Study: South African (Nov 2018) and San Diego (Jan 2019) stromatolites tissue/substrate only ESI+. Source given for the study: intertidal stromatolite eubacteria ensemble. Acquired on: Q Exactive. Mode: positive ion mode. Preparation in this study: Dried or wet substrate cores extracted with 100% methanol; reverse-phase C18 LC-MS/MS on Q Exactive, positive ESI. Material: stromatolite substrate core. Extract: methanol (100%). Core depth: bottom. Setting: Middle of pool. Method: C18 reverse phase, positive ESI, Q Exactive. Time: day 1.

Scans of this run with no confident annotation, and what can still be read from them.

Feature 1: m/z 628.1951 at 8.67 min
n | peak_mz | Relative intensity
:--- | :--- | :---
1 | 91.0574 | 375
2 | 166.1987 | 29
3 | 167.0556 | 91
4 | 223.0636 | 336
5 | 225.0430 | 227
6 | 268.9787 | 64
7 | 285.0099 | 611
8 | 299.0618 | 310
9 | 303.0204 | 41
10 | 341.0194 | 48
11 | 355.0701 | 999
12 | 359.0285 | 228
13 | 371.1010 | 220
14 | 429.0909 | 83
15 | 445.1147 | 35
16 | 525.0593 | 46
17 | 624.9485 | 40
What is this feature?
Likely siloxane background ion. Confidence 0.95.

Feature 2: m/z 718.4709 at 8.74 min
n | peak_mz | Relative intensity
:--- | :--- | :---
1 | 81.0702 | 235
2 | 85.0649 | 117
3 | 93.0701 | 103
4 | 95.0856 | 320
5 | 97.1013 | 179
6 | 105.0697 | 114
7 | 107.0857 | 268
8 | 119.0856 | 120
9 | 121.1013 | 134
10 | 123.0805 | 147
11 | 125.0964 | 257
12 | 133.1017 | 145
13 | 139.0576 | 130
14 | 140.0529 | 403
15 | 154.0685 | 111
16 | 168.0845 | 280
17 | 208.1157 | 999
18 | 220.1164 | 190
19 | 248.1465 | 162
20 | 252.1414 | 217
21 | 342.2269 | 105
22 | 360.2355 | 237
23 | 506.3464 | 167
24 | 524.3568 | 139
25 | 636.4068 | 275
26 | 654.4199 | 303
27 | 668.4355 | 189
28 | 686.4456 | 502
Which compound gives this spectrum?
Losses from the precursor: CH4O to 686.4456. Low-mass fragments fit 133.1017 C10H13+, 125.0964 C8H13O+, 123.0805 C8H11O+, 121.1013 C9H13+, 119.0856 C9H11+, 107.0857 C8H11+, 105.0697 C8H9+, 97.1013 C7H13+, 95.0856 C7H11+, 93.0701 C7H9+, 85.0649 C5H9O+, 81.0702 C6H9+. Formula: undetermined. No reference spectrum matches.

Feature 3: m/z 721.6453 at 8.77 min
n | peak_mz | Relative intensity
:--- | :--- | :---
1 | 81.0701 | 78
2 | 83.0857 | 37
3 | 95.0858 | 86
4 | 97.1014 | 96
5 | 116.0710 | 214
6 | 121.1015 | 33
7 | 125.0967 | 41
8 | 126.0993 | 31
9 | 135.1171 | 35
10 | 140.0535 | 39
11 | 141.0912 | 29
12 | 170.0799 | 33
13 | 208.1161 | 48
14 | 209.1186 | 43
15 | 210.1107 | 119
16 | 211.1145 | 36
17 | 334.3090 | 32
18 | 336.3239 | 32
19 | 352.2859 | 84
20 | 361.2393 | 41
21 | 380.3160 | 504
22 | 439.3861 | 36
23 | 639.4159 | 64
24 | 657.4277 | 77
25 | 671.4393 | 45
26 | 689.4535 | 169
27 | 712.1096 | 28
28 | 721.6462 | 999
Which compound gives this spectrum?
Best ion formula, uncertain: C44H85N2O5+. Confidence 0.57.
Annotated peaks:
- 81.0701: C6H9+
- 83.0857: C6H11+
- 95.0858: C7H11+
- 97.1014: C7H13+
- 116.0710: C5H10NO2+
- 121.1015: C9H13+
- 125.0967: C8H13O+
- 135.1171: C10H15+
- 141.0912: C8H13O2+
- 334.3090: C22H40NO+
- 352.2859: C21H38NO3+
- 380.3160: C23H42NO3+
- 721.6462: C44H85N2O5+ precursor
